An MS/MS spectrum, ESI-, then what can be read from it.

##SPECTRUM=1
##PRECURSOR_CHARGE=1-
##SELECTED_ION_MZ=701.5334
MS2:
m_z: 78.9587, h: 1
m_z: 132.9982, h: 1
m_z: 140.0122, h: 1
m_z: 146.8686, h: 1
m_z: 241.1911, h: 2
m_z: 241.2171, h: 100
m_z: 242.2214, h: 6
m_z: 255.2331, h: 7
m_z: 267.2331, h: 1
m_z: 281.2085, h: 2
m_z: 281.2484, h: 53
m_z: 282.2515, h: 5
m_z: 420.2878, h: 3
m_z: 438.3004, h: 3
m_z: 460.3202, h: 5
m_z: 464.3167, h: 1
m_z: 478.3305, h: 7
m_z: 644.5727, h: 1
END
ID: Tentatively the lipid PE O-34:2 (C39H76NO7P, [M-H]-). The selected precursor is its M+1 isotope peak. Observed at 15.2 min. Energy setting: 30.

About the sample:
Sample origin: Caenorhabditis elegans
Instrument: Thermo Orbitrap ID-X Tribrid
Run details: method: negative mode lipidomics, C18; genotype: osm-8(dr170) ptr-23(dr180) double mutant; medium: NGM plates with OP50, 51 mM NaCl; material: whole worms (day 1 adults); time: day 1 adult; chromatography: Reversed phase; Thermo Accucore Vanquish C18+ UHPLC (100 x 2.1mm, 1.5um)
Data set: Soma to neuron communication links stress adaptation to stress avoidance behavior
